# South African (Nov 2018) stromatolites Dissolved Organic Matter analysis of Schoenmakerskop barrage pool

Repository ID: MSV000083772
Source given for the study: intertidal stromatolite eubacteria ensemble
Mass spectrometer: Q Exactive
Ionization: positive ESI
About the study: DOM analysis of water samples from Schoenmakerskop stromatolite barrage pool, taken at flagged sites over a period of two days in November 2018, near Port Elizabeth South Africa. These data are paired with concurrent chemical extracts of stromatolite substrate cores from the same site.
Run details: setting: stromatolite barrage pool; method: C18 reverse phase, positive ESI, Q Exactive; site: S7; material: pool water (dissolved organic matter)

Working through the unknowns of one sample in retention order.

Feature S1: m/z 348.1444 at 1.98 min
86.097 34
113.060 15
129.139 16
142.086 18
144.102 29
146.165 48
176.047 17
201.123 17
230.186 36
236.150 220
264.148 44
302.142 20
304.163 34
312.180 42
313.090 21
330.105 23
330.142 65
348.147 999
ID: Low-mass fragments fit 146.165 C7H20N3+, 144.102 C7H14NO2+, 142.086 C7H12NO2+, 129.139 C7H17N2+, 113.060 C6H9O2+, 86.097 C5H12N+. Possible markers: 86.097 (leucine or isoleucine immonium).

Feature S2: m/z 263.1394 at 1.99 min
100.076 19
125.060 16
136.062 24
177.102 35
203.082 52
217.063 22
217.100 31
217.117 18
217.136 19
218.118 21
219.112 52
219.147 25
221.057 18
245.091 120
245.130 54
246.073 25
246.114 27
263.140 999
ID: Ion formula probably C14H19N2O3+.

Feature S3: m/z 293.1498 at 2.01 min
75.044 98 C3H7O2+
85.029 76 C4H5O2+
95.049 74 C6H7O+
97.065 49 C6H9O+
111.044 56 C6H7O2+
121.065 47 C8H9O+
125.060 86 C7H9O2+
135.080 60
139.075 97 C8H11O2+
163.075 88 C10H11O2+
195.102 54 C11H15O3+
229.098 61 C13H13N2O2+
231.112 45 C13H15N2O2+
247.108 60 C13H15N2O3+
257.092 91
275.103 364
275.141 57
293.151 999 C15H21N2O4+ precursor
ID: Ion formula probably C15H21N2O4+.

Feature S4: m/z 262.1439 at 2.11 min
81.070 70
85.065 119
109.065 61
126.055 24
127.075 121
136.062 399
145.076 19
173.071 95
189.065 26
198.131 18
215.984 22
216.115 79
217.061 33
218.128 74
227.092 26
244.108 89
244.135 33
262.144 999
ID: Ion formula probably C15H20NO3+. This scan alone may not settle the call.

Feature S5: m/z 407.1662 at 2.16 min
98.060 42 C5H8NO+
115.087 338 C5H11N2O+
116.071 96 C5H10NO2+
138.091 179 C8H12NO+
143.034 242 C6H7O4+
156.102 999 C8H14NO2+
183.114 47 C9H15N2O2+
201.123 72 C9H17N2O3+
213.124 46 C10H17N2O3+
219.134 351 C9H19N2O4+
225.088 101 C10H13N2O4+
235.072 95
243.099 40
267.098 76
285.108 100 C12H17N2O6+
303.120 89
371.146 423 C16H23N2O8+
389.135 91
ID: Ion C16H27N2O10+, likely [M+H]+ of C16H26N2O10; structure open.

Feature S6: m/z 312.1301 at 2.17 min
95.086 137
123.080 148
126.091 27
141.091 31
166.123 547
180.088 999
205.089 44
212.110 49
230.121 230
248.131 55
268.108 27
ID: Candidate ion formulas, none certain: C12H26NO4S2+ 0.13. Mass differences fit C5H8O4 to 180.088. Low-mass fragments fit 166.123 C10H16NO+, 95.086 C7H11+.

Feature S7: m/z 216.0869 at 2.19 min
116.071 27
124.076 157 C7H10NO+
142.086 24
152.071 68 C8H10NO2+
156.102 21
170.081 484 C8H12NO3+
198.076 999 C9H12NO4+
ID: [M+H]+ of C9H13NO5; best candidate, uncertain: Succinyl-L-proline, O=C(O)CCC(=O)N1CCCC1C(=O)O.
Candidates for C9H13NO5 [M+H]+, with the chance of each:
- Succinyl-L-proline, O=C(O)CCC(=O)N1CCCC1C(=O)O: 0.56
- something else: 0.44

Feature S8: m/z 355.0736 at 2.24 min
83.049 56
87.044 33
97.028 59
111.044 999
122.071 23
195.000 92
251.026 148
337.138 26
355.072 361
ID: Candidate ion formulas, none certain: C9H15N4O11+ 0.58. If right, neutral C9H14N4O11, [M+H]+. If C9H15N4O11+: assigned ions: 251.026 C5H7N4O8+, 111.044 C6H7O2+, 97.028 C5H5O2+, 83.049 C5H7O+.
